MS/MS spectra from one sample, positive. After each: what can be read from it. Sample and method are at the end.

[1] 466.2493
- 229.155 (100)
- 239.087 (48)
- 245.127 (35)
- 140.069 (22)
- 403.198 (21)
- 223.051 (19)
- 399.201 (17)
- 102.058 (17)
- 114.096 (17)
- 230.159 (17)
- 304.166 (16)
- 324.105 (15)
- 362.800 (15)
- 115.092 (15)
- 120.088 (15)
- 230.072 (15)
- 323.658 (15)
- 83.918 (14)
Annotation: No confident formula. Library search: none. RT 4.5 min.

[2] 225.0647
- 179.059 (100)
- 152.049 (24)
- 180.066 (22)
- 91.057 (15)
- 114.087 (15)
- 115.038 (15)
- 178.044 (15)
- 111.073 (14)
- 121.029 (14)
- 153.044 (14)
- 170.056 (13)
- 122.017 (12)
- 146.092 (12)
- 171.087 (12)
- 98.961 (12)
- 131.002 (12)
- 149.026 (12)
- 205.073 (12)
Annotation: [M+H]+ of C13H8N2O2; best candidate, uncertain: phenazine-1-carboxylic acid, O=C(O)c1cccc2nc3ccccc3nc12. RT 5.7 min.

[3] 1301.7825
- 359.279 (100) "C20H39O5+"
- 360.283 (21)
- 505.326 (15) "C33H45O4+"
- 129.057 (15)
- 171.141 (14)
- 257.101 (14) "C12H17O6+"
- 221.089 (13)
- 294.119 (13)
- 277.224 (12)
- 451.300 (12)
- 277.111 (12)
- 1211.102 (12)
- 995.290 (11)
- 1242.203 (11)
- 135.118 (11)
- 111.044 (10) "C6H7O2+"
- 1207.693 (10) "C57H107O26+ (loss of C7H10)"
- 293.127 (10)
Annotation: Likely formula C64H116O26 ([M+H]+, ion C64H117O26+). A better scan would help confirm this. RT 7.0 min.

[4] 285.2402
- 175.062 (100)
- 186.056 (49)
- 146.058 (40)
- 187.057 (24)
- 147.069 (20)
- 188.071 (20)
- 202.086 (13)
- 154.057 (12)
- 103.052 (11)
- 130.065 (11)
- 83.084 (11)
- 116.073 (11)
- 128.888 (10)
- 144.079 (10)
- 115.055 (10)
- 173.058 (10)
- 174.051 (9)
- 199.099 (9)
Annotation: Low-mass fragments fit 83.084 C6H11+. No confident formula. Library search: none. RT 7.7 min.

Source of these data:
Source given for the study: Homo sapiens
Acquired on: maXis
Preparation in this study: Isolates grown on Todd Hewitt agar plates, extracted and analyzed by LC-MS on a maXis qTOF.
Material: clinical isolate from cystic fibrosis patient
Medium: Todd Hewitt agar
Data set: CF Strains Todd Hewitt Agar
